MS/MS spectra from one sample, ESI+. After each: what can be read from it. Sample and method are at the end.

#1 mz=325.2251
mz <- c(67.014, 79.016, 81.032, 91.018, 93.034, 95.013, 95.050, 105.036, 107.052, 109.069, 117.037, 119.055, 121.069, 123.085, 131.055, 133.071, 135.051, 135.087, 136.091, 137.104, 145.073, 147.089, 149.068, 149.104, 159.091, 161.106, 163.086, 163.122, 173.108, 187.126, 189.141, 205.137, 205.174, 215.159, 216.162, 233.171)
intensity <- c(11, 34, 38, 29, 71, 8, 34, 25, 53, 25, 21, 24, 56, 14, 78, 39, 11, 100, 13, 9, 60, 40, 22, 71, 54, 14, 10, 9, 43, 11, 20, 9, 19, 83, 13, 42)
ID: Low-mass fragments fit 95.013 C5H3O2+, 93.034 C6H5O+. Elutes at 3.2 min.

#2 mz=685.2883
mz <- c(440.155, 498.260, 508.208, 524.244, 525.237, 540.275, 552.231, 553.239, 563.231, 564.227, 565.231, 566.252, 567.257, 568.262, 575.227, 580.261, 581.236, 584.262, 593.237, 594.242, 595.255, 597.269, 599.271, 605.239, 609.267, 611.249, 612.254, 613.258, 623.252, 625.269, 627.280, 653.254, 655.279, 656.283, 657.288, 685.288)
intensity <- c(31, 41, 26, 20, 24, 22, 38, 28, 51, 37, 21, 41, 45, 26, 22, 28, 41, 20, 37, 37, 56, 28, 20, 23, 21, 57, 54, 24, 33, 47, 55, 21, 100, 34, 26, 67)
label <- c("C18H24N4O9+•", "C27H36N3O6+", "C27H30N3O7+", "C33H34NO5+", "C32H33N2O5+", "C34H38NO5+", NA, NA, NA, "C34H32N2O6+•", NA, NA, NA, NA, "C33H35O9+", NA, "C30H35N3O9+•", NA, "C31H35N3O9+•", NA, "C34H35N4O6+", NA, NA, "C35H33N4O6+", NA, "C34H35N4O7+", NA, NA, NA, NA, "C35H39N4O7+", NA, NA, NA, NA, "precursor")
ID: Likely formula C37H40N4O9 ([M+H]+, ion C37H41N4O9+). A better scan would help confirm this. Elutes at 3.7 min.

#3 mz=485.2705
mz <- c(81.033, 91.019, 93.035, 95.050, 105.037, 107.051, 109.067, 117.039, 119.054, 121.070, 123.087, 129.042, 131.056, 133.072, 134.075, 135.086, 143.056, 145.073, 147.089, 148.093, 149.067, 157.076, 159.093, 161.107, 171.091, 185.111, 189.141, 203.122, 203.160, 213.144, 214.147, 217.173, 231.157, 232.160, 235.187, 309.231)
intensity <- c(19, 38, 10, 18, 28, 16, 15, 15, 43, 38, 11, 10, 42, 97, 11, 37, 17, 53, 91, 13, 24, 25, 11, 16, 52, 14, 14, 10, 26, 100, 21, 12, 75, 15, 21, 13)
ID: Low-mass fragments fit 161.107 C10H13N2+, 157.076 C10H9N2+. Elutes at 3.1 min.

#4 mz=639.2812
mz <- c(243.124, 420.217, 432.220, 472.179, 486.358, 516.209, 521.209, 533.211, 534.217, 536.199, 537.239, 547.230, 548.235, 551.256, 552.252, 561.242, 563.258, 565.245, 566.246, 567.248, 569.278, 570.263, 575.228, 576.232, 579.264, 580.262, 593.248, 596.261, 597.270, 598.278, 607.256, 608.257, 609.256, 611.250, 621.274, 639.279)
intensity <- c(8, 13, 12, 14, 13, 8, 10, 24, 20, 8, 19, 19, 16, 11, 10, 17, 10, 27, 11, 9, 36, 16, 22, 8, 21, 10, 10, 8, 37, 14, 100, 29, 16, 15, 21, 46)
label <- c("C13H15N4O+", "C26H30NO4+", "C30H28N2O+•", "C31H24N2O3+•", NA, NA, "C35H27N3O2+•", NA, "C33H30N2O5+•", NA, "C33H33N2O5+", "C30H33N3O7+•", NA, "C34H35N2O5+", NA, NA, NA, "C33H33N4O5+", NA, NA, NA, NA, "C34H31N4O5+", NA, NA, NA, NA, NA, "C34H37N4O6+", "C34H38N4O6+•", "C35H35N4O6+", NA, NA, "C34H35N4O7+", NA, "precursor")
ID: Best ion formula, uncertain: C36H39N4O7+. A better scan would help confirm this. Elutes at 3.7 min.
Possible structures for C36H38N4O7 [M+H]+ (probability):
- C=CC1=C(C)C(C=C2N=C(C3=c4[nH]c(=Cc5[nH]c(C=O)c(C)c5CC)c(C)c4C(=O)C3C(=O)OC)C(CCC(=O)OC)C2C)=NC1=O, p=0.12
- C=Cc1c2[nH]c(c1CO)C=C1NC(=C3c4[nH]c(c(C)c4C(=O)C3C(=O)OC)C=c3[nH]c(c(C=O)c3CC)=C2)C(CCC(=O)OC)C1C, p=0.04
- C=Cc1c2[nH]c(c1C)C=C1NC(=C3c4[nH]c(c(CO)c4C(=O)C3C(=O)OC)C=c3[nH]c(c(C=O)c3CC)=C2)C(CCC(=O)OC)C1C, p=0.03
- none of these, p=0.81

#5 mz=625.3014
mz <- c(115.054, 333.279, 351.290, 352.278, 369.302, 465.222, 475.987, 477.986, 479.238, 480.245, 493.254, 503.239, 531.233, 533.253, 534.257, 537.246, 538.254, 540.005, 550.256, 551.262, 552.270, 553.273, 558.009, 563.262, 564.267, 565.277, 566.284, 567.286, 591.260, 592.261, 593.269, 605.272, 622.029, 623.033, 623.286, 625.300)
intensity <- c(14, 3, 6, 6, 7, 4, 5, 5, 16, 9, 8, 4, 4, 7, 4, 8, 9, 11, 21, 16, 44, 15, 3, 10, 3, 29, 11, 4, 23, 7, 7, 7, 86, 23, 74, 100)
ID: Best ion formula, uncertain: C36H41N4O6+. A better scan would help confirm this. Elutes at 3.9 min.

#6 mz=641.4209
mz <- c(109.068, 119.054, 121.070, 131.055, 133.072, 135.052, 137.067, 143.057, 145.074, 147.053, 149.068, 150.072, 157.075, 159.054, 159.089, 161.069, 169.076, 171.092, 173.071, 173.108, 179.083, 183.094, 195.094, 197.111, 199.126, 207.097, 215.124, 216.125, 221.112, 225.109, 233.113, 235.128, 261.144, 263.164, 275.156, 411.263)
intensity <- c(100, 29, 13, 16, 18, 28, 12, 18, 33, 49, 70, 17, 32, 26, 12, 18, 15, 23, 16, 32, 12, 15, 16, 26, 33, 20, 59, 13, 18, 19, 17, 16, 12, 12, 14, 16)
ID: Low-mass fragments fit 171.092 C11H11N2+, 169.076 C11H9N2+. Elutes at 3.8 min.

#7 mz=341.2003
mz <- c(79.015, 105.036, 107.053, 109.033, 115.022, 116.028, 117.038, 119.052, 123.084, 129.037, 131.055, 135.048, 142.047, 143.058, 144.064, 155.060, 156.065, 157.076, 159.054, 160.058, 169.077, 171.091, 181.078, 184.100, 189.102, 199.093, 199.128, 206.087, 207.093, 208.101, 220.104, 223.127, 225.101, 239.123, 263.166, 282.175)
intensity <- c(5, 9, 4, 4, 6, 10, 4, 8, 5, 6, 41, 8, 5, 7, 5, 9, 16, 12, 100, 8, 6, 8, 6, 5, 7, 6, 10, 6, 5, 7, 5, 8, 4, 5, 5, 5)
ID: Low-mass fragments fit 171.091 C11H11N2+, 169.077 C11H9N2+, 157.076 C10H9N2+. Elutes at 3.4 min.

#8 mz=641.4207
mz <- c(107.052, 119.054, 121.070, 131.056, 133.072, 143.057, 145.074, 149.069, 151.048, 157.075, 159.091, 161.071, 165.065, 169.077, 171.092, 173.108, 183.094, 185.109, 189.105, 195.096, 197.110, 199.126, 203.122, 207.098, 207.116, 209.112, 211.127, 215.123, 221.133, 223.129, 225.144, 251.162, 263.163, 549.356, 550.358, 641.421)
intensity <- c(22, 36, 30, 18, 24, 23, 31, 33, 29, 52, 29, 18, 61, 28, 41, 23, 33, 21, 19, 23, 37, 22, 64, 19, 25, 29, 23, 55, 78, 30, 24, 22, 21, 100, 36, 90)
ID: Low-mass fragments fit 171.092 C11H11N2+, 169.077 C11H9N2+. Elutes at 3.3 min.

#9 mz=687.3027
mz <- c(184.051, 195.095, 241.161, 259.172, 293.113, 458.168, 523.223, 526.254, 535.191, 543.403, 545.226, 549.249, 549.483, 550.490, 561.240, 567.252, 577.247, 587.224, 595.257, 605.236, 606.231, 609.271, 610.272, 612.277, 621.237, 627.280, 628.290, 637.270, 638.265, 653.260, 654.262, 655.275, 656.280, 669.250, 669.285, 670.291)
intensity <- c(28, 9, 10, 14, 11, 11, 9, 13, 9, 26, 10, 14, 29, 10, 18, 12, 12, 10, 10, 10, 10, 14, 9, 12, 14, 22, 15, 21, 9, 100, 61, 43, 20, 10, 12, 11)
label <- c("C10H6N3O+", NA, NA, NA, "C14H17N2O5+", "C23H26N2O8+•", "C32H31N2O5+", "C28H36N3O7+", NA, NA, "C26H33N4O9+", NA, NA, NA, "C35H33N2O5+", NA, "C36H35NO6+•", NA, NA, NA, NA, "C35H37N4O6+", NA, "C31H40N4O9+•", NA, "C35H39N4O7+", NA, NA, NA, "C36H37N4O8+", NA, "C36H39N4O8+", NA, NA, NA, NA)
ID: Best ion formula, uncertain: C37H43N4O9+. A better scan would help confirm this. Elutes at 3.5 min.

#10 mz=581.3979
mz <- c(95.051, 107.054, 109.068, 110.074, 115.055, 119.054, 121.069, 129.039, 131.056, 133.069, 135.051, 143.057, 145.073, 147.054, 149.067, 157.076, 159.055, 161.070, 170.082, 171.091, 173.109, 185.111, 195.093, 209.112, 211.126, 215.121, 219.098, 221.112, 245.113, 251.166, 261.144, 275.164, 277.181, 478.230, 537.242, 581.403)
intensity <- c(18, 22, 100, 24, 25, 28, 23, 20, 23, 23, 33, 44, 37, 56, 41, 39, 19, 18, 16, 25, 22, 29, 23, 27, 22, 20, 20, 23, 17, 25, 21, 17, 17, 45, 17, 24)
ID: Low-mass fragments fit 171.091 C11H11N2+, 157.076 C10H9N2+. Elutes at 3.8 min.

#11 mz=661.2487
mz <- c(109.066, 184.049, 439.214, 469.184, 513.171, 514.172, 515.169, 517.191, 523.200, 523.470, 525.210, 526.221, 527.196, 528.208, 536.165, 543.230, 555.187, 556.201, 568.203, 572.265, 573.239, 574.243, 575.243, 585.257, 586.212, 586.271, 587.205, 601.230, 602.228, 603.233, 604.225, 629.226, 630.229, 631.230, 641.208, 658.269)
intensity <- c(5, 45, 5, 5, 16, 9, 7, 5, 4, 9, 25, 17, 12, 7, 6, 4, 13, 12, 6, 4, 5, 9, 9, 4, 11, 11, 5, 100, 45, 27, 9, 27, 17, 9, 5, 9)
label <- c(NA, "C10H9NaO2+•", NA, NA, NA, NA, NA, NA, "C20H36NaO14+", NA, NA, "C29H34O9+•", NA, NA, NA, NA, "C29H31O11+", NA, NA, NA, NA, NA, NA, NA, NA, NA, NA, "C31H37O12+", NA, NA, NA, NA, "C30H39NaO13+•", NA, NA, NA)
ID: Best ion formula, uncertain: C31H42NaO14+. A better scan would help confirm this. Elutes at 3.6 min.

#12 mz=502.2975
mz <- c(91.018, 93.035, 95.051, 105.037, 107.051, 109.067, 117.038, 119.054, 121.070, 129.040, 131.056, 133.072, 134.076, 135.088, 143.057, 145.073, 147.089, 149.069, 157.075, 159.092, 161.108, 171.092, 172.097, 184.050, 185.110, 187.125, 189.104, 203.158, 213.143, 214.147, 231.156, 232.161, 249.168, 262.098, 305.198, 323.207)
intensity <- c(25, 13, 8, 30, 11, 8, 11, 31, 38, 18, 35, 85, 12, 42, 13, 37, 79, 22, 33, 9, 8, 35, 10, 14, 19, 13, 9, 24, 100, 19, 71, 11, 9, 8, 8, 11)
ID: Low-mass fragments fit 171.092 C11H11N2+, 159.092 C10H11N2+. Elutes at 3.1 min.

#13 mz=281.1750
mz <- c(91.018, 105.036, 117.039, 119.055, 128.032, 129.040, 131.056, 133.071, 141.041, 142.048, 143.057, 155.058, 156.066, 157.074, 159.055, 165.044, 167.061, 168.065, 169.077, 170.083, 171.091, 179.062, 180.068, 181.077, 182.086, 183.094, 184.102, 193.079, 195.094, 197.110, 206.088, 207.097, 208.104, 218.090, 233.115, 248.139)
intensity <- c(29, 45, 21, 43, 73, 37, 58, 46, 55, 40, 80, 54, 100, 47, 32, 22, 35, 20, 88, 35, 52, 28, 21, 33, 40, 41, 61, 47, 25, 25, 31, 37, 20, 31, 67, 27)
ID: Unknown. Elutes at 3.4 min.

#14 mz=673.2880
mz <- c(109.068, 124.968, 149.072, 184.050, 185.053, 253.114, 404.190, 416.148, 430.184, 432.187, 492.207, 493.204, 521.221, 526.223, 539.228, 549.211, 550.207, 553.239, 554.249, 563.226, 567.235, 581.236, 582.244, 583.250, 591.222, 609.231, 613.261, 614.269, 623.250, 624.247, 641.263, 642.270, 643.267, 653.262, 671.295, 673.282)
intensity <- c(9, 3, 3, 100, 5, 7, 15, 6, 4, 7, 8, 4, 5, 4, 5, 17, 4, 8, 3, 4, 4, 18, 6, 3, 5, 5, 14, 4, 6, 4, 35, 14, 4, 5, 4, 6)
label <- c(NA, NA, NA, "C10H6N3O+", NA, "C7H17N4O6+", NA, "C25H22NO5+", NA, NA, "C34H26N3O+", NA, NA, "C32H32NO6+", NA, "C31H33O9+", "C30H32NO9+", NA, NA, NA, NA, "C30H35N3O9+•", "C30H36N3O9+", NA, NA, NA, NA, NA, "C35H35N4O7+", NA, "C35H37N4O8+", "C35H38N4O8+•", NA, NA, NA, "precursor")
ID: Likely formula C36H40N4O9 ([M+H]+, ion C36H41N4O9+). Elutes at 3.6 min.

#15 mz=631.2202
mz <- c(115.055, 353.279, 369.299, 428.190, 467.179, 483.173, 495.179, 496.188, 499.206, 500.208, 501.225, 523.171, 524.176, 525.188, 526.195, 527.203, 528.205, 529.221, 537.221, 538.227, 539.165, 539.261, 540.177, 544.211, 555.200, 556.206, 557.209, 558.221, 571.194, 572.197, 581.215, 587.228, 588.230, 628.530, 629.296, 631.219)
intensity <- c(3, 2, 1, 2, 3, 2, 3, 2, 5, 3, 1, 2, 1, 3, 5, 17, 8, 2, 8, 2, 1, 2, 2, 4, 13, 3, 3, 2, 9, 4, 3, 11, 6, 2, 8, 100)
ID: Likely formula C36H30N4O7 ([M+H]+, ion C36H31N4O7+). Elutes at 3.9 min.

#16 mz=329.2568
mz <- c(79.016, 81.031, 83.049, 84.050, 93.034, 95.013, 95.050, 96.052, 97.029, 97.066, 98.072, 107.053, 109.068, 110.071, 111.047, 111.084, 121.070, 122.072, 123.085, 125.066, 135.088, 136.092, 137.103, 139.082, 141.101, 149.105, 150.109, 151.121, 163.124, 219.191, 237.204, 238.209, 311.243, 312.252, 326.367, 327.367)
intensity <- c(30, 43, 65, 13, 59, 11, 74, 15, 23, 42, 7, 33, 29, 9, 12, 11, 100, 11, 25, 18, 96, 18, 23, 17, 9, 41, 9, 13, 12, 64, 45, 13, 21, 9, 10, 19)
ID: Low-mass fragments fit 95.013 C5H3O2+, 93.034 C6H5O+, 83.049 C5H7O+. Elutes at 3.4 min.

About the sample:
Source: Pseudo-nitzschia multistriata
Acquired on: impact HD
Sample metadata: material: cells (endometabolome)
Project: Pseudo-nitzschia multistriata
Keywords: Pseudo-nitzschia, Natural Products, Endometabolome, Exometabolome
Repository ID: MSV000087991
